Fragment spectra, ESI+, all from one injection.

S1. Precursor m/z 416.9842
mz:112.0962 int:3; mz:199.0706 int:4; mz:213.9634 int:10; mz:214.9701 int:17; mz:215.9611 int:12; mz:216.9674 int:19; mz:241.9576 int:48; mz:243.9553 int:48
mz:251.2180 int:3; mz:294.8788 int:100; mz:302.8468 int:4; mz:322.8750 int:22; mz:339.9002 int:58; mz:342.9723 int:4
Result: Reads as inorganic or metal-containing ion.

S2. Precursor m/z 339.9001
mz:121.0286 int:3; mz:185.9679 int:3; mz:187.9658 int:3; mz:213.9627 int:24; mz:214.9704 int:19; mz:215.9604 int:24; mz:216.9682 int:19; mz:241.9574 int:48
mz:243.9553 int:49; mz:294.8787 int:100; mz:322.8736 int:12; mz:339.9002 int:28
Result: Reads as inorganic or metal-containing ion.

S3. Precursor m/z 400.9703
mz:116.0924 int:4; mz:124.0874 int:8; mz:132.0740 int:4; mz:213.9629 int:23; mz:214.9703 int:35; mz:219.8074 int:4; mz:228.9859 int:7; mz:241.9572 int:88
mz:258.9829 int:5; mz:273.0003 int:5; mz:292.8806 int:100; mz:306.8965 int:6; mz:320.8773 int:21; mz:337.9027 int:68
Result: Reads as inorganic or metal-containing ion.

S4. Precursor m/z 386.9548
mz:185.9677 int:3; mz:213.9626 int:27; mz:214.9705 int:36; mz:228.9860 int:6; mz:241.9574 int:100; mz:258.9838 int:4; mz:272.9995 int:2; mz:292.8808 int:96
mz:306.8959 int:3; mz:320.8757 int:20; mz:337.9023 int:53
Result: Reads as inorganic or metal-containing ion.

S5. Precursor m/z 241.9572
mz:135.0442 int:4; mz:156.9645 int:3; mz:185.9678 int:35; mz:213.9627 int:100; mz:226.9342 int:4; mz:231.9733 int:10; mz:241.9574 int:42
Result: Reads as inorganic or metal-containing ion.

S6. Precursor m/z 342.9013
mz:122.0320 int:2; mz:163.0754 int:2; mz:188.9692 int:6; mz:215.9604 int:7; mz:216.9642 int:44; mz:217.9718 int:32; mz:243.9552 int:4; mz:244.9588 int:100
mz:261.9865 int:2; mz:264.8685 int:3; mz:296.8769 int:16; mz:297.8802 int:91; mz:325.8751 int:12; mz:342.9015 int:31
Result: Reads as inorganic or metal-containing ion.

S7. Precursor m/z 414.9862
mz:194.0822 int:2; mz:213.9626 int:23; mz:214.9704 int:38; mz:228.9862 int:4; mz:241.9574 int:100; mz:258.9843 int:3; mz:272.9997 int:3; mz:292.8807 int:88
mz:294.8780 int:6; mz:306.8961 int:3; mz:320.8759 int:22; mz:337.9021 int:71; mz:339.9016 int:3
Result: Reads as inorganic or metal-containing ion.

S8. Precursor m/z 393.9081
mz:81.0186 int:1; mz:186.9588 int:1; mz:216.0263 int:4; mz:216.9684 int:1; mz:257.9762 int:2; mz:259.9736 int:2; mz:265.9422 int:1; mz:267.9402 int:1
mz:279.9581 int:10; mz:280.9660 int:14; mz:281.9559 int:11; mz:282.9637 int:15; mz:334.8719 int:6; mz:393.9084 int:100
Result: Reads as inorganic or metal-containing ion.

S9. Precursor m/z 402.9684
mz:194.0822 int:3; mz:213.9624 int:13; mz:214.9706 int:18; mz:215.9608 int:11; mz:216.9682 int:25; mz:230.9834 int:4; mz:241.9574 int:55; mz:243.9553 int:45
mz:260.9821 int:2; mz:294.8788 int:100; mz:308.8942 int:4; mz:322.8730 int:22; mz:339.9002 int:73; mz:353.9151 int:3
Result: Reads as inorganic or metal-containing ion.

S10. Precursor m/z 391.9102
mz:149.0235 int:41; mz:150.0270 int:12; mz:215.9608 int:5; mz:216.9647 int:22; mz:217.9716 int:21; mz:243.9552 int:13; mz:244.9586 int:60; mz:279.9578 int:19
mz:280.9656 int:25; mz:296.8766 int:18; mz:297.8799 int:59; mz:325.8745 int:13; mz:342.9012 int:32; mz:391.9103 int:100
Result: Reads as inorganic or metal-containing ion.

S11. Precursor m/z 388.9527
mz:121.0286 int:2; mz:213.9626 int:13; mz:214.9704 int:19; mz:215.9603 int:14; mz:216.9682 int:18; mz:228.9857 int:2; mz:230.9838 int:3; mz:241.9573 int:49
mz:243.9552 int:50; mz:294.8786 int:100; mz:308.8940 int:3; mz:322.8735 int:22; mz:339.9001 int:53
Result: Reads as inorganic or metal-containing ion.

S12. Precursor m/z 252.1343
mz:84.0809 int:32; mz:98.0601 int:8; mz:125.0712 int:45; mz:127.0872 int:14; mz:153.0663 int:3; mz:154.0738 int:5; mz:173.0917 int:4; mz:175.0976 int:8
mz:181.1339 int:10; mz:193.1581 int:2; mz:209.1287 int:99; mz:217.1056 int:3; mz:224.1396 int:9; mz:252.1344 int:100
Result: Tentative composition C12H18N3O3+. The call may need more than this one scan.
Assigned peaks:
  252.1344: precursor
  224.1396: C11H18N3O2+ loss of CO
  209.1287: C11H17N2O2+ loss of HNCO
  181.1339: C10H17N2O+ loss of C2HNO2
  173.0917: C7H13N2O3+ loss of C5H5N
  127.0872: C6H11N2O+
  125.0712: C6H9N2O+
  98.0601: C5H8NO+
  84.0809: C5H10N+

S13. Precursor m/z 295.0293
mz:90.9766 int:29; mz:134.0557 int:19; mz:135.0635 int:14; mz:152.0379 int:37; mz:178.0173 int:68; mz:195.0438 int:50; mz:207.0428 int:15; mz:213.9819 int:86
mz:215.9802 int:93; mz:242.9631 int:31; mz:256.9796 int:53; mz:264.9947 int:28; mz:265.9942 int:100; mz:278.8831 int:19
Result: No formula scored well. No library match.

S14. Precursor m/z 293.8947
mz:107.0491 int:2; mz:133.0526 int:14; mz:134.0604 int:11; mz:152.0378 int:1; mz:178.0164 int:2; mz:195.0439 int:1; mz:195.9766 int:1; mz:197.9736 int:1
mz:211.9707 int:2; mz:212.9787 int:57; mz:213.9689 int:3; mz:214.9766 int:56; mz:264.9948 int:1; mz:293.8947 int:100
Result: Reads as inorganic or metal-containing ion.

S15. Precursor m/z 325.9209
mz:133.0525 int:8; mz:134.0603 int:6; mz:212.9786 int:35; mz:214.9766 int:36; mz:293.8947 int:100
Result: Reads as inorganic or metal-containing ion.

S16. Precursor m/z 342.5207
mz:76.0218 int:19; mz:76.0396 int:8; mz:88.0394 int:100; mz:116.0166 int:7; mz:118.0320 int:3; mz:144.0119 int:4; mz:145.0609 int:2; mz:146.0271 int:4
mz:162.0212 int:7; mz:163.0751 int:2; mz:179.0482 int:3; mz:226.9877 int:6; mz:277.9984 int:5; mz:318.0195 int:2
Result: Low-mass fragments fit 88.0394 C3H6NO2+, 76.0396 C2H6NO2+. No formula scored well. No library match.

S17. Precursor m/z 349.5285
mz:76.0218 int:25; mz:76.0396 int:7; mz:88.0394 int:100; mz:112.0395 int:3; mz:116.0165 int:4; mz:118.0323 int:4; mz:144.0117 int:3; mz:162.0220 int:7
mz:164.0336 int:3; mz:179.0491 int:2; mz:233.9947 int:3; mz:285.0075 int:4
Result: Low-mass fragments fit 88.0394 C3H6NO2+, 76.0396 C2H6NO2+. No formula scored well. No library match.

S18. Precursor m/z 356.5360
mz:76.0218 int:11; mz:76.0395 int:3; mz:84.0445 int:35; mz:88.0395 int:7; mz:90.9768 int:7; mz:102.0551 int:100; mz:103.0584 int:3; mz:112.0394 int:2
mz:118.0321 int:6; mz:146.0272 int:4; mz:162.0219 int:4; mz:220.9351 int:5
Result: Low-mass fragments fit 102.0551 C4H8NO2+, 88.0395 C3H6NO2+, 84.0445 C4H6NO+. Possible markers: 84.0445 (glutamate or glutamine fragment). No formula scored well. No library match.

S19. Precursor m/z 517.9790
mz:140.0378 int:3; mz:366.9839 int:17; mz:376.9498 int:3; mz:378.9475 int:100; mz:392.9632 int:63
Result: Reads as inorganic or metal-containing ion.

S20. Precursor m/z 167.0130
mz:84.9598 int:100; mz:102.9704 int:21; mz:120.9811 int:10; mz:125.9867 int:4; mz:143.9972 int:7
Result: Reads as inorganic or metal-containing ion.

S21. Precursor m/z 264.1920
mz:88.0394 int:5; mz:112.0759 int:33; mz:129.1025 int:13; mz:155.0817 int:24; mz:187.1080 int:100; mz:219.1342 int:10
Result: Tentative composition C11H26N3O4+.
Assigned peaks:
  219.1342: C9H19N2O4+ loss of C2H7N
  187.1080: C8H15N2O3+ loss of C3H11NO
  129.1025: C6H13N2O+
  112.0759: C6H10NO+
  88.0394: C3H6NO2+

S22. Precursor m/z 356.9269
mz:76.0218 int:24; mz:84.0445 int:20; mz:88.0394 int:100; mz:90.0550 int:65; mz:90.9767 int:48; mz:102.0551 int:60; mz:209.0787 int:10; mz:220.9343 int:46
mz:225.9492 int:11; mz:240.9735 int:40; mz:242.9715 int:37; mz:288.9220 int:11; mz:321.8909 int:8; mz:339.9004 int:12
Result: Precursor loses NH3 to 339.9004. Low-mass fragments fit 102.0551 C4H8NO2+, 90.0550 C3H8NO2+, 88.0394 C3H6NO2+, 84.0445 C4H6NO+. Possible markers: 84.0445 (glutamate or glutamine fragment). No formula scored well. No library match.

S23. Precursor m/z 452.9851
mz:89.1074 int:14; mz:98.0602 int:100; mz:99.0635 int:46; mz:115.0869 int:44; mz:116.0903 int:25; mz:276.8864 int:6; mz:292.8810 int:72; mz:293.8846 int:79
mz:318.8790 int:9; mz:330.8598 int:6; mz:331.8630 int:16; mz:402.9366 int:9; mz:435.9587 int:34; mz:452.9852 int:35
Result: Ion C14H20Br2N3O4+, likely [M+H]+ of C14H19Br2N3O4; structure open. What was isolated is the M+1 isotope of that ion.

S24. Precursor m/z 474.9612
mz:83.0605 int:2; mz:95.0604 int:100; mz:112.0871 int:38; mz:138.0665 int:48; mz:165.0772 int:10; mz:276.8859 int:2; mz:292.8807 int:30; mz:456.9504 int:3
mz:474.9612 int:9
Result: Tentatively COC1=C(Br)C(O)C2(C=C1Br)CC(C(=O)NCCc1cnc[nH]1)=NO2 (C15H16Br2N4O4, [M+H]+).
Assigned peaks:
  474.9612: precursor
  292.8807: C8H7Br2O2+
  165.0772: C7H9N4O+
  138.0665: C6H8N3O+
  112.0871: C5H10N3+
  95.0604: C5H7N2+
Possible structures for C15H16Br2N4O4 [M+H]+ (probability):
  COC1=C(Br)C(O)C2(C=C1Br)CC(C(=O)NCCc1cnc[nH]1)=NO2 (0.56)
  COc1c(Br)cc(CC(=NO)C(=O)NCCc2c[nH]cn2)c(O)c1Br (0.15)
  not listed (0.29)

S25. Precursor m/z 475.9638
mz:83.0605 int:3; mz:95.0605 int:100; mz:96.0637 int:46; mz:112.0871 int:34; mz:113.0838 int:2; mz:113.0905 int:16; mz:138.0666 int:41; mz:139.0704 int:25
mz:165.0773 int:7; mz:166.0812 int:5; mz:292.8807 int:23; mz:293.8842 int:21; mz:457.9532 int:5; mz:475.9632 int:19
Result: Ion C15H17Br2N4O4+, likely [M+H]+ of C15H16Br2N4O4; structure open. What was isolated is the M+1 isotope of that ion.

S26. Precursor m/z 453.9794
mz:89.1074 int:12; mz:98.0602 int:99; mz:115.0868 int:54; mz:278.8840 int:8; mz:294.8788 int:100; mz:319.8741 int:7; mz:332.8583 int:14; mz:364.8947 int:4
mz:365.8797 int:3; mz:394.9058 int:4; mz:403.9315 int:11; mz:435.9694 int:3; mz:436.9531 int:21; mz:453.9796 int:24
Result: Reads as inorganic or metal-containing ion.

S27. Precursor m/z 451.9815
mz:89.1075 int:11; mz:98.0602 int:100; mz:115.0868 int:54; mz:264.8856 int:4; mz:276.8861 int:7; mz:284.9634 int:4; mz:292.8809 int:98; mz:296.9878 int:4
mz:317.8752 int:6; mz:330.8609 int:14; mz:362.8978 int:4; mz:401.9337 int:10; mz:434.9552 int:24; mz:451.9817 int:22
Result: [M+H]+ of C14H19Br2N3O4; a weak lead is COC1=C(Br)C(O)C2(C=C1Br)CC(C(=O)NCCCCN)=NO2 or something close to it.
Assigned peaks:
  451.9817: precursor
  434.9552: C14H17Br2N2O4+ loss of NH3
  362.8978: C10H9Br2N2O3+ loss of C4H11NO
  292.8809: C8H7Br2O2+
  276.8861: C8H7Br2O+
  115.0868: C5H11N2O+
  98.0602: C5H8NO+
  89.1075: C4H13N2+
Possible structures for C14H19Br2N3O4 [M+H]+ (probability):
  COC1=C(Br)C(O)C2(C=C1Br)CC(C(=O)NCCCCN)=NO2 (0.33)
  COc1c(Br)cc(CC(=NO)C(=O)NCCCCN)c(O)c1Br (0.25)
  not listed (0.42)

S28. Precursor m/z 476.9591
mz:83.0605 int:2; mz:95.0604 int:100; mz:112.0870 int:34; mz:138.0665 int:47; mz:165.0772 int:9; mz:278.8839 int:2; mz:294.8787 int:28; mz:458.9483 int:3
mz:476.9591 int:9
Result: Tentative composition C15H17Br2N4O4+. What was isolated is the M+2 isotope of that ion.

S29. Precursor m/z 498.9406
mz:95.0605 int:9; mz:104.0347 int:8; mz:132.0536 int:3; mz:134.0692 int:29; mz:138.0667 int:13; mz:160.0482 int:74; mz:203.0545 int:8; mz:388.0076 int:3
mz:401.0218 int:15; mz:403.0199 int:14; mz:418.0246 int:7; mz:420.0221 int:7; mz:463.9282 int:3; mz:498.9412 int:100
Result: Ion C15H16Br2N4NaO4+, likely [M+Na]+ of C15H16Br2N4O4; structure open. What was isolated is the M+2 isotope of that ion.

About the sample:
Mass spectrometer: Q Exactive
Preparation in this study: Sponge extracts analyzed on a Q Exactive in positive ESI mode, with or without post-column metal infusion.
Method: positive mode, no metal infusion
Material: sponge extract
Study: 06102022 QE pos-mode
Accession: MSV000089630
